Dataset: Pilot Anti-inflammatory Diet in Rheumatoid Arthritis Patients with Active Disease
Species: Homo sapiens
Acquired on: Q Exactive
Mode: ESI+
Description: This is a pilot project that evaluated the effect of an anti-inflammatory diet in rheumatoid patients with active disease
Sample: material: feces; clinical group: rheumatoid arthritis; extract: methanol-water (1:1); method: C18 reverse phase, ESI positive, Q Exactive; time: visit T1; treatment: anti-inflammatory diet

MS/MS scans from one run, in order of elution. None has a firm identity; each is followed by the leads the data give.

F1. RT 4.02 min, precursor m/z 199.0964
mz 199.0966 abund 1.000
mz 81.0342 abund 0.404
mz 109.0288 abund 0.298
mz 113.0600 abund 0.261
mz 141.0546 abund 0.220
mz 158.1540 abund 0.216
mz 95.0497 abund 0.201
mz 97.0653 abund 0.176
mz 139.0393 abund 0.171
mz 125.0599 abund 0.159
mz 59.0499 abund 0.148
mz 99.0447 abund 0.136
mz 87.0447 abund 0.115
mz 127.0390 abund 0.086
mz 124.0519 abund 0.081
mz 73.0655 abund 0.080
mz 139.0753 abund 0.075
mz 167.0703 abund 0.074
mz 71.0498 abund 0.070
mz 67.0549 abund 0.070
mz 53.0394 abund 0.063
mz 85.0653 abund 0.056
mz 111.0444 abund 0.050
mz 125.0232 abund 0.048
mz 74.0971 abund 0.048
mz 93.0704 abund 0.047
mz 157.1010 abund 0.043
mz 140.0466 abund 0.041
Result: C10H15O4+; most likely C10H14O4 as [M+H]+. No structure assigned.
Fragment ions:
53.0394 C4H5+
59.0499 C3H7O+
67.0549 C5H7+
71.0498 C4H7O+
73.0655 C4H9O+
81.0342 C5H5O+
85.0653 C5H9O+
87.0447 C4H7O2+
93.0704 C7H9+
95.0497 C6H7O+
97.0653 C6H9O+
99.0447 C5H7O2+
109.0288 C6H5O2+ (C4H10O2 lost)
111.0444 C6H7O2+ (C4H8O2 lost)
113.0600 C6H9O2+ (C4H6O2 lost)
124.0519 C7H8O2+•
125.0232 C6H5O3+ (C4H10O lost)
125.0599 C7H9O2+ (C3H6O2 lost)
127.0390 C6H7O3+ (C4H8O lost)
139.0393 C7H7O3+ (C3H8O lost)
139.0753 C8H11O2+ (C2H4O2 lost)
140.0466 C7H8O3+•
141.0546 C7H9O3+ (C3H6O lost)
167.0703 C9H11O3+ (CH4O lost)
199.0966 C10H15O4+ (precursor)
Structure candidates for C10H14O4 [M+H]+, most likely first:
0.23 2-[5-(methoxymethyl)furan-2-yl]-1,3-dioxane, COCc1ccc(C2OCCCO2)o1
0.77 none of these

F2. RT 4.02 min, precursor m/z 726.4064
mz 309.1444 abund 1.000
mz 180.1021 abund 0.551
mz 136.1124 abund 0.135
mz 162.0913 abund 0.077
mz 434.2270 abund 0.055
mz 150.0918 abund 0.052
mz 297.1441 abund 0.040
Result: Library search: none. Formula: undetermined. Fragments with one fitting formula: 150.0918 C9H12NO+, 136.1124 C9H14N+.

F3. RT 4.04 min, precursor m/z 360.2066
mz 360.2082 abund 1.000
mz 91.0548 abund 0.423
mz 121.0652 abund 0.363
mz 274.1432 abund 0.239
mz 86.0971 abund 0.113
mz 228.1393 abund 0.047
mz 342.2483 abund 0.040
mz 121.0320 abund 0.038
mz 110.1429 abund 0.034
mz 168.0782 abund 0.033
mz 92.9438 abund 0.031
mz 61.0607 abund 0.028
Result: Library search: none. Formula: undetermined. Fragments with one fitting formula: 121.0652 C8H9O+, 91.0548 C7H7+, 86.0971 C5H12N+.

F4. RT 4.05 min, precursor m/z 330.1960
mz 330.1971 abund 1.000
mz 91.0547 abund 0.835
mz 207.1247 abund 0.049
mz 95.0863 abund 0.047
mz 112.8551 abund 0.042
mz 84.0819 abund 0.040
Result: C22H24N3+; most likely C22H23N3 as [M+H]+. No structure assigned.
Fragment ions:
84.0819 C5H10N+
91.0547 C7H7+
95.0863 C7H11+
330.1971 C22H24N3+ (precursor)
Structure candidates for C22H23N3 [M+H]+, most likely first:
0.12 1,2,3-tribenzylguanidine, c1ccc(CN=C(NCc2ccccc2)NCc2ccccc2)cc1
0.88 none of these

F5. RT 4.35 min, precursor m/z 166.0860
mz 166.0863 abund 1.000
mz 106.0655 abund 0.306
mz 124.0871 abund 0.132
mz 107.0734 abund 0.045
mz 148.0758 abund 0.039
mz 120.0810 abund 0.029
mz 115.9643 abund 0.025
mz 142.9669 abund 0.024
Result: Tentative composition C9H12NO2+. The call may need more than this one scan.
Fragment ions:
106.0655 C7H8N+ (C2H4O2 lost)
107.0734 C7H9N+•
120.0810 C8H10N+ (CH2O2 lost)
148.0758 C9H10NO+ (H2O lost)
166.0863 C9H12NO2+ (precursor)
Structure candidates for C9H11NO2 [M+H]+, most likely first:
0.29 3-(3-aminophenyl)propanoic acid, Nc1cccc(CCC(=O)O)c1
0.03 3-(4-Aminophenyl)propionic acid, Nc1ccc(CCC(=O)O)cc1
0.68 none of these

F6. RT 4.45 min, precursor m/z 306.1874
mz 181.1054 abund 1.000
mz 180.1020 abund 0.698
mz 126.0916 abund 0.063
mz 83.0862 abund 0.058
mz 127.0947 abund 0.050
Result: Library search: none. Formula: undetermined. Fragments with one fitting formula: 126.0916 C7H12NO+, 83.0862 C6H11+.

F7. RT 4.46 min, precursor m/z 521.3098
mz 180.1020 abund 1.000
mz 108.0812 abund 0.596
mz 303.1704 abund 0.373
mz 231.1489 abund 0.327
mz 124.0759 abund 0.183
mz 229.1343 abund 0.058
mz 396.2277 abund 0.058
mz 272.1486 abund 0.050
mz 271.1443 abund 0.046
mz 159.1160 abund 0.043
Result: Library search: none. Formula: undetermined. Fragments with one fitting formula: 124.0759 C7H10NO+, 108.0812 C7H10N+.

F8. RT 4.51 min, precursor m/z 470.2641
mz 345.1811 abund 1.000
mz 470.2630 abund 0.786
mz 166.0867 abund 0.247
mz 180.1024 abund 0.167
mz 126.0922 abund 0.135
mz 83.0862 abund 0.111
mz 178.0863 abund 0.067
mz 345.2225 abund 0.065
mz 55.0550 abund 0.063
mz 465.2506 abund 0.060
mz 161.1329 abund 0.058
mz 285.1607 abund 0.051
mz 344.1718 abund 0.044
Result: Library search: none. Tentative formulas, best first: C26H36N3O5+, score 0.11. Fragments with one fitting formula: 166.0867 C9H12NO2+, 161.1329 C12H17+, 83.0862 C6H11+.

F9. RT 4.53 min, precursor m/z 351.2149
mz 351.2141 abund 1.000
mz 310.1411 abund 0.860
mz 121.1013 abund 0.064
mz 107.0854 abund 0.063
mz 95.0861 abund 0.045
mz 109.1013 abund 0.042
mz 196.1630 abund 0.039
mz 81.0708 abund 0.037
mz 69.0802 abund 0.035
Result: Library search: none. Formula: undetermined. Fragments with one fitting formula: 121.1013 C9H13+, 107.0854 C8H11+, 95.0861 C7H11+.

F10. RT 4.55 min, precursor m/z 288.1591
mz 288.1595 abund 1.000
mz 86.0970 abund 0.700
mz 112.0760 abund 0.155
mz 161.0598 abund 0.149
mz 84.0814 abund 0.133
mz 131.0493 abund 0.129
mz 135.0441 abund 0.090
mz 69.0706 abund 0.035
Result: Tentatively Piperanine, O=C(C=CCCc1ccc2c(c1)OCO2)N1CCCCC1 or a related isomer (C17H21NO3, [M+H]+). Likely class: Benzodioxoles.
Fragment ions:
69.0706 C5H9+
84.0814 C5H10N+
86.0970 C5H12N+
112.0760 C6H10NO+
131.0493 C9H7O+
135.0441 C8H7O2+
161.0598 C10H9O2+
288.1595 C17H22NO3+ (precursor)

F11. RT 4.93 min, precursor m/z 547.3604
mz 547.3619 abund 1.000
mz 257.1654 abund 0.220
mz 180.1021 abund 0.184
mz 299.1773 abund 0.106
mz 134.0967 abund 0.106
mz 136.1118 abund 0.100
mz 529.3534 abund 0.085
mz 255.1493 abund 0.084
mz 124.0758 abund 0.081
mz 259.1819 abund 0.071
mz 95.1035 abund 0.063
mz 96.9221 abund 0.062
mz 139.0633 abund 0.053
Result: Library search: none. Formula: undetermined. Fragments with one fitting formula: 136.1118 C9H14N+, 134.0967 C9H12N+, 124.0758 C7H10NO+.

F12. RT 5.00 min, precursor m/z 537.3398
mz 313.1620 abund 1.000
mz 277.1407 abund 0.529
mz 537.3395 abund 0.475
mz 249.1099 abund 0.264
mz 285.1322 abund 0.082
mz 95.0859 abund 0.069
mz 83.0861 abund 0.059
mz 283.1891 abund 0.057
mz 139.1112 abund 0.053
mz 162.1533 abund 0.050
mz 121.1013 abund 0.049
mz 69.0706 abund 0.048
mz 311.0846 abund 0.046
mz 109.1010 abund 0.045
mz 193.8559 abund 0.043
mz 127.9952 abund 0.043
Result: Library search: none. Tentative formulas, best first: C28H50NaO8+, score 0.53. If right, neutral C28H50O8, [M+Na]+. If C28H50NaO8+: fragments: 313.1620 C14H26NaO6+, 285.1322 C12H22NaO6+, 283.1891 C14H28NaO4+, 277.1407 C14H22NaO4+, 249.1099 C12H18NaO4+, 139.1112 C9H15O+, 121.1013 C9H13+, 109.1010 C8H13+, 95.0859 C7H11+, 83.0861 C6H11+, 69.0706 C5H9+.

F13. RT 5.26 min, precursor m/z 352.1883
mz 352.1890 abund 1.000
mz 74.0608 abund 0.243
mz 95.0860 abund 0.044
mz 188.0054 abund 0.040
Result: Tentatively Piperamide-C9:1, O=C(CCCCCCC=Cc1ccc2c(c1)OCO2)N1CCCC1 (C20H27NO3, [M+Na]+). Another ion of the same compound would help confirm this.
Fragment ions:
74.0608 C3H8NO+
95.0860 C7H11+
352.1890 C20H27NNaO3+ (precursor)

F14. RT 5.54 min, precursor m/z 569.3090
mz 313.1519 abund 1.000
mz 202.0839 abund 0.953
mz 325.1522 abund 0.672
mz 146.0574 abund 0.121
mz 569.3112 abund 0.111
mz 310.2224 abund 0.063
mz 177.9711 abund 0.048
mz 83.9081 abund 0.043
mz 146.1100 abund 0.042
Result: Tentative composition C32H42N4NaO4+.
Fragment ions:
146.0574 C7H9NNaO+
202.0839 C10H13NNaO2+
313.1519 C16H22N2NaO3+
325.1522 C17H22N2NaO3+
569.3112 C32H42N4NaO4+ (precursor)

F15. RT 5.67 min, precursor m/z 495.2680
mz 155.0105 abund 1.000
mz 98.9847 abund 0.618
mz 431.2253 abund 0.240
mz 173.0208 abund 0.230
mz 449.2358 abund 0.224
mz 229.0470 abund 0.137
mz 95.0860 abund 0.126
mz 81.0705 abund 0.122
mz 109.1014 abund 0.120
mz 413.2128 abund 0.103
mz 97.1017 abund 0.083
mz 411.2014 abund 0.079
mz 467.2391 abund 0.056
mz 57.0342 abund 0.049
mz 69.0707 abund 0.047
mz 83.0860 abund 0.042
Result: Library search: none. Formula: undetermined. Fragments with one fitting formula: 109.1014 C8H13+, 97.1017 C7H13+, 95.0860 C7H11+, 81.0705 C6H9+.

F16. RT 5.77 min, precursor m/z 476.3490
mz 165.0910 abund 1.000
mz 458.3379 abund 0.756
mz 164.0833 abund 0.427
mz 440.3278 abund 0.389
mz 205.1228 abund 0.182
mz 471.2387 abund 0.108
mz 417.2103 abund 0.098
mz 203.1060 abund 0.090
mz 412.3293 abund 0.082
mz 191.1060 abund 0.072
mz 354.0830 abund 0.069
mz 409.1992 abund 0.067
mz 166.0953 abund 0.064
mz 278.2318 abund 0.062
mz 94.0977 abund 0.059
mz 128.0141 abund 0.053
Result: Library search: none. Tentative formulas, best first: C27H46N3O4+, score 0.67. If right, neutral C27H45N3O4, [M+H]+. If C27H46N3O4+: peaks explained: 458.3379 C27H44N3O3+, 440.3278 C27H42N3O2+, 205.1228 C13H17O2+, 165.0910 C10H13O2+. Neutral losses: 2 H2O to 440.3278.

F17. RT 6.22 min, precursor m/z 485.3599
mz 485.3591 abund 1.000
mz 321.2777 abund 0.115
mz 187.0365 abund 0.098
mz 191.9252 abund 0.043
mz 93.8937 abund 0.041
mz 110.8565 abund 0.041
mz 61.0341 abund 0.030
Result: Tentative composition C29H50NaO4+. Another ion of the same compound would help confirm this.
Fragment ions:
187.0365 C9H8NaO3+
321.2777 C19H38NaO2+
485.3591 C29H50NaO4+ (precursor)

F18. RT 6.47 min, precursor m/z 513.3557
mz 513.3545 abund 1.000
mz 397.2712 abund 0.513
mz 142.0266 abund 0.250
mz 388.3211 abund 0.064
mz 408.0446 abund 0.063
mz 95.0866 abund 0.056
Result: Tentative composition C30H50NaO5+.
Fragment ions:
95.0866 C7H11+
142.0266 C6H6O4+•
397.2712 C24H38NaO3+
513.3545 C30H50NaO5+ (precursor)
Structure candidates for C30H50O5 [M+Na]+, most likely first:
0.24 CCCCCC(=O)OC1CCC2(C)C(C1)CC(O)C1C2CCC2(C)C(C(C)CCC(=O)O)CCC12
0.07 CCC(C)(C)C(=O)OC1CCC2(C)C(CCC3C2CC(O)C2(C)C(C(C)CCC(=O)O)CCC32)C1
0.69 none of these

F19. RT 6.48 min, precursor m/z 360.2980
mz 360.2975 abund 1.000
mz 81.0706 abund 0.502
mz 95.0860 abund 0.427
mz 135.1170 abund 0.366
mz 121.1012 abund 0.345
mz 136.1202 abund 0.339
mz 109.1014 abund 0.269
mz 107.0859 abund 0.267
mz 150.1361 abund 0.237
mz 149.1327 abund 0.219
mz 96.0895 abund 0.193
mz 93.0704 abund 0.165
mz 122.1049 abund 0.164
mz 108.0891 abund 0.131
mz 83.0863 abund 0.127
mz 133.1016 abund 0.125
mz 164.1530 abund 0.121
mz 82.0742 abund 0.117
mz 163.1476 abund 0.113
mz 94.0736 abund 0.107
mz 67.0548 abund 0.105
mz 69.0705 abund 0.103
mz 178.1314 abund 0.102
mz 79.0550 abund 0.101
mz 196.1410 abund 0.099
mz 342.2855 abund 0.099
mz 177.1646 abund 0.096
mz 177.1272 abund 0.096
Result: Tentatively Lithocholic acid, CC(CCC(=O)O)C1CCC2C3CCC4CC(O)CCC4(C)C3CCC12C (C24H40O3, [M+H-H2O]+). Likely class: Steroids and steroid derivatives. The selected precursor is its M+1 isotope peak.
